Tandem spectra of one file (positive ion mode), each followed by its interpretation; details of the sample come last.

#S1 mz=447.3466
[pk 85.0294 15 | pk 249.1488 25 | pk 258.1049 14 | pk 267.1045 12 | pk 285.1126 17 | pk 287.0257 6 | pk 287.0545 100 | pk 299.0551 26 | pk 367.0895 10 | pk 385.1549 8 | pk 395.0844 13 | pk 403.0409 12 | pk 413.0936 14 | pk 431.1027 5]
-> Best ion formula, uncertain: C28H47O4+. A better scan would help confirm this. Much of the strong signal is not assigned to this ion. It comes off at 173 s.

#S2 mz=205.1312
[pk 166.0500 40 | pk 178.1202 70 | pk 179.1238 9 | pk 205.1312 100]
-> Best ion formula, uncertain: C10H18N2NaO+. It comes off at 173 s.
Peak formulas, by exact mass: 178.1202 = C9H17NNaO+ loss of HCN; 205.1312 = C10H18N2NaO+ precursor

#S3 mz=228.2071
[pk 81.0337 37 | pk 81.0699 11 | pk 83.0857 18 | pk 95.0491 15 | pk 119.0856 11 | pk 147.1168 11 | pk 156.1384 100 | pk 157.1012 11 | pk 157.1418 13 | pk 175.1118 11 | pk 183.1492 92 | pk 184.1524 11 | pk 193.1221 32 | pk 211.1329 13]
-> Best ion formula, uncertain: C12H26N3O+. A better scan would help confirm this. It comes off at 173 s.
Peak formulas, by exact mass: 81.0337 = C5H5O+ loss of C7H21N3; 81.0699 = C6H9+ loss of C6H17N3O; 83.0857 = C6H11+ loss of C6H15N3O; 95.0491 = C6H7O+ loss of C6H19N3; 119.0856 = C9H11+ loss of C3H15N3O; 156.1384 = C9H18NO+ loss of C3H8N2; 183.1492 = C10H19N2O+ loss of C2H7N

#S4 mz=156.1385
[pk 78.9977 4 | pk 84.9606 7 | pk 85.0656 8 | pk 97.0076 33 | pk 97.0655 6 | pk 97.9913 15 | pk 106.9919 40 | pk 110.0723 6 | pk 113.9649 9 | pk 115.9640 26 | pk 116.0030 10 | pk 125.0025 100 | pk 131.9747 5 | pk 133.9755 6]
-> The ion is C9H18NO+. Possibly formed in the source. Much of the strong signal is not assigned to this ion. It comes off at 174 s.

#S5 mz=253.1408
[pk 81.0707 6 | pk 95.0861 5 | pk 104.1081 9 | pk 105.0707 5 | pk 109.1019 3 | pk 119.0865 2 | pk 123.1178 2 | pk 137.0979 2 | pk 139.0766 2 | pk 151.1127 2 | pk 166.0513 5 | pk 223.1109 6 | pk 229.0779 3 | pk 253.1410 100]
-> Best ion formula, uncertain: C12H22NaO4+. A better scan would help confirm this. It comes off at 175 s.

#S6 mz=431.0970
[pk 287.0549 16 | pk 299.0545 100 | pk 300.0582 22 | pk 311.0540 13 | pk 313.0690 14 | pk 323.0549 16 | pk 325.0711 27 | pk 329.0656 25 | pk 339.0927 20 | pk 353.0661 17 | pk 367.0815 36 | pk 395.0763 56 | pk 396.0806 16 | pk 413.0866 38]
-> Likely formula C21H18O10 ([M+H]+, ion C21H19O10+). It comes off at 175 s.
Structure candidates for C21H18O10 [M+H]+, most likely first: Derhamnosylmaysin, CC1OC(c2c(O)cc3oc(-c4ccc(O)c(O)c4)cc(=O)c3c2O)C(O)C(O)C1=O: 12%; none of these: 88%
Peak formulas, by exact mass: 287.0549 = C15H11O6+ loss of C6H8O4; 299.0545 = C16H11O6+ loss of C5H8O4; 311.0540 = C17H11O6+ loss of C4H8O4; 313.0690 = C17H13O6+ loss of C4H6O4; 323.0549 = C18H11O6+ loss of C3H8O4; 325.0711 = C18H13O6+ loss of C3H6O4; 329.0656 = C17H13O7+ loss of C4H6O3; 353.0661 = C19H13O7+ loss of C2H6O3; 367.0815 = C20H15O7+ loss of CH2O2 + H2O; 395.0763 = C21H15O8+ loss of 2 H2O; 413.0866 = C21H17O9+ loss of H2O

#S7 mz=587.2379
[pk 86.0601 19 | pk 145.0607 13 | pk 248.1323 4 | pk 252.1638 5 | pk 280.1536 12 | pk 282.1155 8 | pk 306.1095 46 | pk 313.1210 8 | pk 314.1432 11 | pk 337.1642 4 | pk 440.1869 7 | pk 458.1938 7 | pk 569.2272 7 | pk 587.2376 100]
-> Mass differences fit H2O to 569.2272, C5H7NO3 to 458.1938. By mass alone: 145.0607 C5H9N2O3+, 86.0601 C4H8NO+. Tentative formulas, best first: C33H35N2O8+, score 0.17. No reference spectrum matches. It comes off at 176 s.

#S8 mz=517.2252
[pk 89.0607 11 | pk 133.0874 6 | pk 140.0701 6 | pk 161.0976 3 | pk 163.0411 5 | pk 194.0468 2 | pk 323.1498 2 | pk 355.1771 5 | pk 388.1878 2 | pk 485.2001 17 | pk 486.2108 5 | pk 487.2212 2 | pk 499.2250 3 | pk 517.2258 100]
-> Likely formula C22H38O12 ([M+Na]+, ion C22H38NaO12+). A better scan would help confirm this. It comes off at 176 s.
Peak formulas, by exact mass: 89.0607 = C4H9O2+; 355.1771 = C18H27O7+ loss of C4H11NaO5; 485.2001 = C21H34NaO11+ loss of CH4O; 517.2258 = C22H38NaO12+ precursor

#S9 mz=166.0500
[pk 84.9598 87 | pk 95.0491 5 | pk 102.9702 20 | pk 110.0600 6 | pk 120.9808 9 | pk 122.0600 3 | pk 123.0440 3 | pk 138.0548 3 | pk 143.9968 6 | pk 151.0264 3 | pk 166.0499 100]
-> Likely calcium adduct ion: CaC2H12N3O3+. It comes off at 176 s.

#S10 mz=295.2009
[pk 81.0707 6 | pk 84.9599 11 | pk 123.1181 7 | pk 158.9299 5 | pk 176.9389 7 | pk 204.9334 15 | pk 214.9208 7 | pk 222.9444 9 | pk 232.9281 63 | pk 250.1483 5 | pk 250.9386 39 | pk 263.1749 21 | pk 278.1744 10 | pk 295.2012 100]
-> Mass differences fit NH3 to 278.1744, CH4O to 263.1749. By mass alone: 81.0707 C6H9+. No formula scored well. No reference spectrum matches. It comes off at 176 s.

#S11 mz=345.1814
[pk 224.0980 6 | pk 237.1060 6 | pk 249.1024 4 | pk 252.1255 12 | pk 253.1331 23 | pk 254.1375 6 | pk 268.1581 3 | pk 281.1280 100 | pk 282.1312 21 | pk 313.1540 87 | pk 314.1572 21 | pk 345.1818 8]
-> Likely formula C19H24N2O4 ([M+H]+, ion C19H25N2O4+). It comes off at 177 s.
Peak formulas, by exact mass: 252.1255 = C16H16N2O+•; 253.1331 = C16H17N2O+ loss of C3H8O3; 281.1280 = C17H17N2O2+ loss of C2H8O2; 313.1540 = C18H21N2O3+ loss of CH4O; 345.1818 = C19H25N2O4+ precursor

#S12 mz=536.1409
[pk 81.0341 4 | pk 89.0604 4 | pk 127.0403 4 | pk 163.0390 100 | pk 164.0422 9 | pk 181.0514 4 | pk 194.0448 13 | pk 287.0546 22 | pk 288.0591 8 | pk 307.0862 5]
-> Likely formula C24H22O13 ([M+NH4]+, ion C24H26NO13+). It comes off at 177 s.
Peak formulas, by exact mass: 89.0604 = C4H9O2+; 163.0390 = C9H7O3+; 194.0448 = C9H8NO4+; 287.0546 = C15H11O6+

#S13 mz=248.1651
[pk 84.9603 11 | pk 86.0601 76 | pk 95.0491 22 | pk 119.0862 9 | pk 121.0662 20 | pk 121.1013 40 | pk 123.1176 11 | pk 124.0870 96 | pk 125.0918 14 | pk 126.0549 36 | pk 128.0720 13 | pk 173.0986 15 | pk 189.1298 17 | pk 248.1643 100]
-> Best ion formula, uncertain: C15H22NO2+. It comes off at 178 s.

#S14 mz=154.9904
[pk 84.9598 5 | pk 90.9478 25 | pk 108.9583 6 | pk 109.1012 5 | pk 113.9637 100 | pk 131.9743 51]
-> Reads as inorganic or metal-containing ion. It comes off at 178 s.

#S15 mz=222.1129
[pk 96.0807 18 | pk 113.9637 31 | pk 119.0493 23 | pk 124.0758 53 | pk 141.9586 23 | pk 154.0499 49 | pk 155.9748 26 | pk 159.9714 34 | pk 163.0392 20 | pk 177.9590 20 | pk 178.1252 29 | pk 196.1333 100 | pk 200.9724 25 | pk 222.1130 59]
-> The ion is C12H16NO3+. A better scan would help confirm this. It comes off at 178 s.

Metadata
Organism: Zea mays with Bacillus subtilis
Instrument: Q-Exactive
Preparation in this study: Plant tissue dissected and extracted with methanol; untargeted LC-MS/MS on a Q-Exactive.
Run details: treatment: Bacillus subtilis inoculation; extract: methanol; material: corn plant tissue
Data set: Corn-Bacillus Interaction V
